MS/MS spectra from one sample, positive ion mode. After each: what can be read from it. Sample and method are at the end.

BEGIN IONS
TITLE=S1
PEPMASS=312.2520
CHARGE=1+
57.070 25 C4H9+
67.055 35 C5H7+
69.070 26 C5H9+
71.086 15 C5H11+
81.070 37 C6H9+
83.086 13 C6H11+
84.960 27
93.070 26 C7H9+
95.085 28 C7H11+
97.101 15 C7H13+
107.085 33 C8H11+
109.101 29 C8H13+
121.101 14 C9H13+
125.096 14 C8H13O+
174.900 25
192.910 24
220.905 16
248.900 100
266.911 53
270.242 52 C16H32NO2+
277.215 62 C18H29O2+
312.253 66 precursor
END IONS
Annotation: Tentative composition C18H34NO3+. Estimated probability 0.71. tR 6.5 min.

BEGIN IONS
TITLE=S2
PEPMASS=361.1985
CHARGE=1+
67.055 11 C5H7+
81.033 7 C5H5O+
81.070 10 C6H9+
83.086 9 C6H11+
95.049 6 C6H7O+
95.086 20 C7H11+
97.101 24 C7H13+
121.102 8 C9H13+
125.096 21 C8H13O+
126.100 7
133.101 8 C10H13+
151.112 6 C10H15O+
173.118 10 C9H17O3+
175.112 8 C12H15O+
193.123 20 C12H17O2+
211.133 41 C12H19O3+
212.137 7
223.132 6 C13H19O3+
233.118 6 C14H17O3+
293.211 26 C18H29O3+
338.908 7
361.199 100 precursor
END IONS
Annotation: Tentative composition C19H30NaO5+. Estimated probability 0.52. tR 5.8 min.

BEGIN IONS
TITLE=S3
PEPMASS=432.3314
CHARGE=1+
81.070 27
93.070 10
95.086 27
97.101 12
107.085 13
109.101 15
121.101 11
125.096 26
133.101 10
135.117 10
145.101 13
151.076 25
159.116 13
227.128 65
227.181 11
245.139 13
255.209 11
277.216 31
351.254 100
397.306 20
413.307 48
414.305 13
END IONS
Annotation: Low-mass fragments fit 159.116 C12H15+, 151.076 C9H11O2+, 145.101 C11H13+, 135.117 C10H15+, 133.101 C10H13+, 125.096 C8H13O+, 121.101 C9H13+, 109.101 C8H13+, 107.085 C8H11+, 97.101 C7H13+, 95.086 C7H11+, 93.070 C7H9+, 81.070 C6H9+. Formula: undetermined. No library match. tR 5.0 min.

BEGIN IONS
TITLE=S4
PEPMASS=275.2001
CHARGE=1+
56.965 31
67.055 37 C5H7+
79.054 27 C6H7+
81.070 60 C6H9+
93.070 56 C7H9+
95.085 46 C7H11+
105.070 24 C8H9+
107.085 52 C8H11+
109.101 36 C8H13+
121.101 39 C9H13+
133.101 23 C10H13+
135.117 49 C10H15+
147.117 22 C11H15+
149.132 40 C11H17+
161.133 33 C12H17+
207.122 70
215.119 41
216.127 96
224.124 51
225.133 100
233.130 32
259.206 25
END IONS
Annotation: The ion is C18H27O2+. Estimated probability 0.98. tR 5.4 min.

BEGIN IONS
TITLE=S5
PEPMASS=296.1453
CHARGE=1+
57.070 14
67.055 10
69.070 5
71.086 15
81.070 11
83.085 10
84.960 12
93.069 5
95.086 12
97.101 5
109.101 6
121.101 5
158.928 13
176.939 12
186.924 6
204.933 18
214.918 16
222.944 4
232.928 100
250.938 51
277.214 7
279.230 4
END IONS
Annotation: Low-mass fragments fit 121.101 C9H13+, 109.101 C8H13+, 97.101 C7H13+, 95.086 C7H11+, 83.085 C6H11+, 81.070 C6H9+, 71.086 C5H11+, 69.070 C5H9+, 67.055 C5H7+, 57.070 C4H9+. Formula: undetermined. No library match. tR 6.3 min.

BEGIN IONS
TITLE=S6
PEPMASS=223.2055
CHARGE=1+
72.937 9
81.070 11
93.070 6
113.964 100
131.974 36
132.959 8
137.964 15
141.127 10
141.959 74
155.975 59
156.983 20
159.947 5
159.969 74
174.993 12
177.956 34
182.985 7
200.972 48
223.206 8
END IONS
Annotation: C15H27O+; most likely C15H26O as [M+H]+. No structure assigned. Some main peaks are unassigned, so the spectrum may be mixed. tR 6.1 min.

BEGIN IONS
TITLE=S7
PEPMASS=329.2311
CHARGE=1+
67.055 29 C5H7+
69.070 19 C5H9+
79.055 20 C6H7+
81.070 25 C6H9+
83.086 25 C6H11+
85.101 10 C6H13+
91.054 17 C7H7+
93.070 25 C7H9+
95.085 42 C7H11+
97.101 20 C7H13+
98.984 100
105.070 10 C8H9+
107.085 25 C8H11+
109.101 32 C8H13+
113.096 27 C7H13O+
121.101 28 C9H13+
125.096 11 C8H13O+
133.101 21 C10H13+
135.117 10 C10H15+
147.117 10 C11H15+
275.200 27 C18H27O2+
293.211 23 C18H29O3+
END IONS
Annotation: Tentative composition C18H33O5+. Estimated probability 0.82. tR 5.3 min.

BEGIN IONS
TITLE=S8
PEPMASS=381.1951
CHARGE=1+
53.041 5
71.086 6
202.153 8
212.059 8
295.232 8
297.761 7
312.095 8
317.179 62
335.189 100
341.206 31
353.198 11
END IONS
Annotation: Mass differences fit CH2O2 to 335.189, CH2O2 + H2O to 317.179. Low-mass fragments fit 71.086 C5H11+. Formula: undetermined. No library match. tR 6.3 min.

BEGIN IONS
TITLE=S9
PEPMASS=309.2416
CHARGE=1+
67.055 45 C5H7+
71.086 66 C5H11+
79.054 41 C6H7+
81.070 46 C6H9+
83.086 32 C6H11+
93.070 49 C7H9+
95.085 37 C7H11+
97.101 28 C7H13+
99.080 63 C6H11O+
107.086 41 C8H11+
109.101 29 C8H13+
121.101 51 C9H13+
125.096 36 C8H13O+
133.101 27 C10H13+
139.075 42 C8H11O2+
151.112 48 C10H15O+
193.122 34 C12H17O2+
245.189 30 C17H25O+
273.185 31
277.215 54 C18H29O2+
291.195 100
309.241 29 precursor
END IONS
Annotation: The ion is C19H33O3+. Estimated probability 0.96. tR 5.8 min.

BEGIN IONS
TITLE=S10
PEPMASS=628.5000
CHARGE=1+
57.070 30 C4H9+
71.086 27 C5H11+
73.029 7 C3H5O2+
86.053 6
89.060 100 C4H9O2+
129.133 6
133.086 41 C6H13O3+
156.915 6
162.173 6
177.112 9 C8H17O4+
228.107 6
288.921 14
318.173 7
350.673 6
428.271 9
488.330 7
621.840 7
END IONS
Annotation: [M+NH4]+ of C32H66O10; a weak lead is CCCCCCCCCCCCCCOCCOCCOCCOCCOCCOCCOCCOCCOCCO or something close to it. Likely class: Organooxygen compounds. Estimated probability 0.51. tR 7.7 min.
Ranked candidates for C32H66O10 [M+NH4]+: CCCCCCCCCCCCCCOCCOCCOCCOCCOCCOCCOCCOCCOCCO, p=0.51; CCCCCCCCCCCCOCCCCOCCOCCOCCOCCOCCOCCOCCOCCO, p=0.03; none of these, p=0.46

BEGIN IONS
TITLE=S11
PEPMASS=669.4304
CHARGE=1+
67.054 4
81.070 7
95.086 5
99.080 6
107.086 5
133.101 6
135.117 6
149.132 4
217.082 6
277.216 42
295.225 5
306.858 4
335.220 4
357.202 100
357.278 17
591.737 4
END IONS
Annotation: Low-mass fragments fit 135.117 C10H15+, 133.101 C10H13+, 107.086 C8H11+, 95.086 C7H11+, 81.070 C6H9+. Formula: undetermined. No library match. tR 5.7 min.

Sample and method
Sample origin: Mus musculus
Acquired on: Q Exactive
Preparation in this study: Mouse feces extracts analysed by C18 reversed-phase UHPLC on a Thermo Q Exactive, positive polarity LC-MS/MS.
Material: feces
Medium: high-fat diet
Dataset: SEED - Fpr1
Accession: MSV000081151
